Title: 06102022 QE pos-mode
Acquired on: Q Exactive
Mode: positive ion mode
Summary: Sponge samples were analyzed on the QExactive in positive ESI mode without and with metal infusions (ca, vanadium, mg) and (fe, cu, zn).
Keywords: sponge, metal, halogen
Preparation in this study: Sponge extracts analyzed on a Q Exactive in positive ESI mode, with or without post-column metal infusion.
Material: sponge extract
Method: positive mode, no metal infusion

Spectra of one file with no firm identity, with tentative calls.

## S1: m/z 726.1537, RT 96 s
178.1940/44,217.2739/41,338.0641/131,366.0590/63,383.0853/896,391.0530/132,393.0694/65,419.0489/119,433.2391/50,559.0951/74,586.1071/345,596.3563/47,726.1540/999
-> Best ion formula, uncertain: C34H29N3NaO14+. Another ion of the same compound would help confirm this. (p = 0.76).
Fragment ions: 338.0641: C16H13NNaO6+; 366.0590: C17H13NNaO7+; 419.0489: C19H12N2NaO8+; 586.1071: C27H21N3NaO11+; 726.1540: precursor

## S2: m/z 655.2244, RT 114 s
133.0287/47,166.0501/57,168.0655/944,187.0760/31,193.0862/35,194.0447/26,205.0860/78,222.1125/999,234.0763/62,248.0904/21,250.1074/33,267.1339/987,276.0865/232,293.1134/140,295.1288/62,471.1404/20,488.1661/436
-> Small ions: 168.0655 C8H10NO3+. Tentative formulas, best first: C31H35N4O12+ (score 0.08, explains 98%). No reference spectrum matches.

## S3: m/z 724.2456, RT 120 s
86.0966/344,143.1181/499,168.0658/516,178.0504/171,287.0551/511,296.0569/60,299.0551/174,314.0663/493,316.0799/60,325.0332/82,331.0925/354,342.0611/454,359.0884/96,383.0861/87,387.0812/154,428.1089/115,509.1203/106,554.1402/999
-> Small ions: 168.0658 C8H10NO3+, 143.1181 C7H15N2O+, 86.0966 C5H12N+. Possible markers: 86.0966 (leucine or isoleucine immonium). Formula: undetermined. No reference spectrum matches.

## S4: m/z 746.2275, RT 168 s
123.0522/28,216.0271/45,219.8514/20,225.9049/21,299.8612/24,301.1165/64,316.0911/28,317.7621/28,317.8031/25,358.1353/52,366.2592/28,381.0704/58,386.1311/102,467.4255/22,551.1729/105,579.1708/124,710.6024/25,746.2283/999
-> Likely formula C34H37N5O13 ([M+Na]+, ion C34H37N5NaO13+). Another ion of the same compound would help confirm this. (p = 0.72).
Fragment ions: 216.0271: C9H7NNaO4+; 301.1165: C14H18N2NaO4+; 316.0911: C13H15N3NaO5+; 579.1708: C26H28N4NaO10+; 746.2283: precursor

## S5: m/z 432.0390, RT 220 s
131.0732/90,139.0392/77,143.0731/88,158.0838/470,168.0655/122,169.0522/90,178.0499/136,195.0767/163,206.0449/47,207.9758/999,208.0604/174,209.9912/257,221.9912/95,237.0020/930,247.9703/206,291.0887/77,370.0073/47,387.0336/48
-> Small ions: 168.0655 C8H10NO3+, 139.0392 C7H7O3+. Formula: undetermined. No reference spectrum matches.

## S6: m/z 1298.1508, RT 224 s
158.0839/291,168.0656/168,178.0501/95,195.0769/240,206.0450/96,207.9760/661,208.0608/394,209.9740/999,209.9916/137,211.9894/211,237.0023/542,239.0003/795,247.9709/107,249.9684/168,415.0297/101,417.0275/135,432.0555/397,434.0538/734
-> Small ions: 168.0656 C8H10NO3+. Formula: undetermined. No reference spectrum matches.

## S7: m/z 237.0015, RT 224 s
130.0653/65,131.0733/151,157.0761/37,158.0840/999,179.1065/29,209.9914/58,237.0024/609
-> Likely formula C10H9BrN2 ([M+H]+, ion C10H10BrN2+). (p = 0.89).
Fragment ions: 130.0653: C9H8N+; 131.0733: C9H9N+•; 158.0840: C10H10N2+•; 209.9914: C9H9BrN+ (loss of HCN); 237.0024: precursor

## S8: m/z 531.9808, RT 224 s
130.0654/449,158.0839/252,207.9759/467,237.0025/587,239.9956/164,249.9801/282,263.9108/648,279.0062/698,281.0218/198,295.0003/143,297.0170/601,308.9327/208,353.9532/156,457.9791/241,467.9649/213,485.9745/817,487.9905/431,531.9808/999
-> Mass differences fit CH2O2 + H2O to 467.9649. Small ions: 130.0654 C9H8N+. Possible markers: 130.0654 (indole methylene). Formula: undetermined. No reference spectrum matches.

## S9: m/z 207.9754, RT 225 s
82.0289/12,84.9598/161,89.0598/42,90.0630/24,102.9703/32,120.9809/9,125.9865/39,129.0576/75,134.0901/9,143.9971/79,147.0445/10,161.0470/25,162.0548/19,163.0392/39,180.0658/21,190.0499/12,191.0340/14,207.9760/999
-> Formula: undetermined. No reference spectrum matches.

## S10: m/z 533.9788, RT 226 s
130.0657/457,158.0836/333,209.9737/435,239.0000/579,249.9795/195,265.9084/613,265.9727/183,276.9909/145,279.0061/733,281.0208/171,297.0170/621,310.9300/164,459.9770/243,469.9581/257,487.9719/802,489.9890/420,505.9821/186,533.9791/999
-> Mass differences fit CO2 to 489.9890. Small ions: 130.0657 C9H8N+. Possible markers: 130.0657 (indole methylene). Formula: undetermined. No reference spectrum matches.

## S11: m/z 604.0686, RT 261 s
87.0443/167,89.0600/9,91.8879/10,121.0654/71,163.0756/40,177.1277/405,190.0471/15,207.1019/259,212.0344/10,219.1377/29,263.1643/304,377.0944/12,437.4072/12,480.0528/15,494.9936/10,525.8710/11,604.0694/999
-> Likely formula C27H24BrN3O7 ([M+Na]+, ion C27H24BrN3NaO7+). Another ion of the same compound would help confirm this. (p = 0.84).
Fragment ions: 87.0443: C4H7O2+; 121.0654: C8H9O+; 163.0756: C10H11O2+; 177.1277: C12H17O+; 207.1019: C12H15O3+; 219.1377: C14H19O2+; 604.0694: precursor

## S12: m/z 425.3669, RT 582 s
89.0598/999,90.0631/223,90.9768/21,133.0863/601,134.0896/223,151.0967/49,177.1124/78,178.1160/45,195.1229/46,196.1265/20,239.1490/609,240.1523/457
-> Small ions: 133.0863 C6H13O3+, 89.0598 C4H9O2+. Possible markers: 133.0863 (polyethylene glycol unit), 89.0598 (polyethylene glycol unit). Formula: undetermined. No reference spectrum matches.

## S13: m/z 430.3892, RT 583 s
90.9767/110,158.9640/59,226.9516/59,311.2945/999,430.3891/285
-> Tentatively bis(2-hydroxyethyl)-methyl-(2-octadecanoyloxyethyl)azanium, CCCCCCCCCCCCCCCCCC(=O)OCC[N+](C)(CCO)CCO or a related isomer (C25H52NO4, [M]+). (p = 0.58).
Possible structures (probability): bis(2-hydroxyethyl)-methyl-(2-octadecanoyloxyethyl)azanium, CCCCCCCCCCCCCCCCCC(=O)OCC[N+](C)(CCO)CCO as [M]+, p=58%; 2-(2-prop-2-enoxyethoxy)ethyl octadecanoate, C=CCOCCOCCOC(=O)CCCCCCCCCCCCCCCCC as [M+NH4]+, p=4%; 2-[2-[2-(methylamino)ethoxy]ethoxy]ethyl octadecanoate, CCCCCCCCCCCCCCCCCC(=O)OCCOCCOCCNC as [M+H]+, p=3%; none of these, p=35%
Fragment ions: 311.2945: C20H39O2+; 430.3891: precursor

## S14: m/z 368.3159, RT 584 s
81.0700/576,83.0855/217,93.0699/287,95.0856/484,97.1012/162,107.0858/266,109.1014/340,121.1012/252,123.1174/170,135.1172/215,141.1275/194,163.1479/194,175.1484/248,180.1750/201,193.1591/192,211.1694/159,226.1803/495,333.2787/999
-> A weak lead: FA 20:1 amide of glycine, C22H41NO3, [M+H]+. (p = 0.53).
Fragment ions: 81.0700: C6H9+; 83.0855: C6H11+; 93.0699: C7H9+; 95.0856: C7H11+; 97.1012: C7H13+; 107.0858: C8H11+; 109.1014: C8H13+; 121.1012: C9H13+; 123.1174: C9H15+; 135.1172: C10H15+; 141.1275: C9H17O+; 163.1479: C12H19+; 175.1484: C13H19+; 180.1750: C12H22N+; 193.1591: C13H21O+; 211.1694: C13H23O2+; 226.1803: C13H24NO2+; 333.2787: C22H37O2+ (loss of H2O + NH3)

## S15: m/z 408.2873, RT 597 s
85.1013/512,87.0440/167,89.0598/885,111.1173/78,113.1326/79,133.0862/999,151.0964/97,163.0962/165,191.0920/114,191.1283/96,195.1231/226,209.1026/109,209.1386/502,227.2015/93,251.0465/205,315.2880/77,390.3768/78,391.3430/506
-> Small ions: 133.0862 C6H13O3+, 113.1326 C8H17+, 111.1173 C8H15+, 89.0598 C4H9O2+, 87.0440 C4H7O2+, 85.1013 C6H13+. Possible markers: 133.0862 (polyethylene glycol unit), 89.0598 (polyethylene glycol unit). Tentative formulas, best first: C20H43NO5P+ (score 0.21, explains 77%). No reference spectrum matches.

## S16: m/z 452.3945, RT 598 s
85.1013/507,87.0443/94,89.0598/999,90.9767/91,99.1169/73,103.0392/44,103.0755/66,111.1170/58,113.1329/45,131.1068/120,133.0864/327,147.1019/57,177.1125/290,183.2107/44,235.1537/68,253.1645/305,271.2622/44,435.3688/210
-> Likely formula C24H50O6 ([M+NH4]+, ion C24H54NO6+). (p = 0.74).
Possible structures for C24H50O6 [M+NH4]+ (probability): CCCCCCCCCCCCCCOCCOCCOCCOCCOCCO, p=32%; none of these, p=68%
Fragment ions: 85.1013: C6H13+; 87.0443: C4H7O2+; 99.1169: C7H15+; 103.0392: C4H7O3+; 103.0755: C5H11O2+; 111.1170: C8H15+; 113.1329: C8H17+; 131.1068: C7H15O2+; 147.1019: C7H15O3+; 183.2107: C13H27+; 235.1537: C11H23O5+; 253.1645: C11H25O6+; 435.3688: C24H51O6+ (loss of NH3)

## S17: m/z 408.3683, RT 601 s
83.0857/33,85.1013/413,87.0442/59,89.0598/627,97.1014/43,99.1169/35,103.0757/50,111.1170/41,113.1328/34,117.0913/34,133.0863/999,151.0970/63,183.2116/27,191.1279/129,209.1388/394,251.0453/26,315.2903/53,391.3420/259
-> Tentatively 2-[2-[2-(2-tetradecoxyethoxy)ethoxy]ethoxy]ethanol, CCCCCCCCCCCCCCOCCOCCOCCOCCO or a related isomer (C22H46O5, [M+NH4]+). Class: Organooxygen compounds. (p = 0.51).
Possible structures for C22H46O5 [M+NH4]+ (probability): 2-[2-[2-(2-tetradecoxyethoxy)ethoxy]ethoxy]ethanol, CCCCCCCCCCCCCCOCCOCCOCCOCCO, p=5%; 1-[2-[2-[2-(2-methoxyethoxy)ethoxy]ethoxy]ethoxy]tridecane, CCCCCCCCCCCCCOCCOCCOCCOCCOC, p=4%; CCCCCCCCCCCCCOCCCOCCOCCOCCO (in silico), p=3%; none of these, p=88%
Fragment ions: 85.1013: C6H13+; 87.0442: C4H7O2+; 97.1014: C7H13+; 103.0757: C5H11O2+; 111.1170: C8H15+; 151.0970: C6H15O4+; 191.1279: C9H19O4+; 209.1388: C9H21O5+; 315.2903: C19H39O3+ (loss of C3H11NO2); 391.3420: C22H47O5+ (loss of NH3)

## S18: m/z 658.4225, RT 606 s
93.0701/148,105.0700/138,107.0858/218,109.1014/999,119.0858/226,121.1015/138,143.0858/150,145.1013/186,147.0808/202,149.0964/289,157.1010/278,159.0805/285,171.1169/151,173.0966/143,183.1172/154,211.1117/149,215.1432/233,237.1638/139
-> Small ions: 171.1169 C13H15+, 157.1010 C12H13+, 149.0964 C10H13O+, 145.1013 C11H13+, 143.0858 C11H11+, 121.1015 C9H13+, 119.0858 C9H11+, 109.1014 C8H13+, 107.0858 C8H11+, 105.0700 C8H9+, 93.0701 C7H9+. Tentative formulas, best first: C38H61NO6P+ (score 0.40, explains 100%). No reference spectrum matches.

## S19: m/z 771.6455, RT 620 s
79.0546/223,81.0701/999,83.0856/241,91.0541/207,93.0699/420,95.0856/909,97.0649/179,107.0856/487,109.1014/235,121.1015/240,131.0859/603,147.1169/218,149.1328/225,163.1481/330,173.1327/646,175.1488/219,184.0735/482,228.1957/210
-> Small ions: 173.1327 C13H17+, 163.1481 C12H19+, 149.1328 C11H17+, 147.1169 C11H15+, 131.0859 C10H11+, 121.1015 C9H13+, 109.1014 C8H13+, 107.0856 C8H11+, 97.0649 C6H9O+, 95.0856 C7H11+, 93.0699 C7H9+, 91.0541 C7H7+, 83.0856 C6H11+, 81.0701 C6H9+, 79.0546 C6H7+. Possible markers: 91.0541 (benzyl or tropylium). Formula: undetermined. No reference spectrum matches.

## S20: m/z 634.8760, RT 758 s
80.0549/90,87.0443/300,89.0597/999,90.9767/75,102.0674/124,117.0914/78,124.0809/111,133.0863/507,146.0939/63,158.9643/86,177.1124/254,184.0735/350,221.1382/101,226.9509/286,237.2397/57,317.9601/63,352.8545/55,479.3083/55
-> Small ions: 133.0863 C6H13O3+, 117.0914 C6H13O2+, 89.0597 C4H9O2+, 87.0443 C4H7O2+. Possible markers: 133.0863 (polyethylene glycol unit), 89.0597 (polyethylene glycol unit). Formula: undetermined. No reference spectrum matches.

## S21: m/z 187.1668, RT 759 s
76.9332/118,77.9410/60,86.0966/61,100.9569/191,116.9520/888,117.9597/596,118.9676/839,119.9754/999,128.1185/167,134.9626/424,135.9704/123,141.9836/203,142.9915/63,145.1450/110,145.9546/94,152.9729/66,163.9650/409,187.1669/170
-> Small ions: 145.1450 C6H17N4+, 128.1185 C6H14N3+. Formula: undetermined. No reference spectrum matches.

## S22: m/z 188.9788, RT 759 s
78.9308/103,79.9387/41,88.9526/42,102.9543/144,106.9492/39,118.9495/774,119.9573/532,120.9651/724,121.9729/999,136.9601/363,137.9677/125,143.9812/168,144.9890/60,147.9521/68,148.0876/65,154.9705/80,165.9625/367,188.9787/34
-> Likely inorganic or metal-containing ion. (p = 0.80)
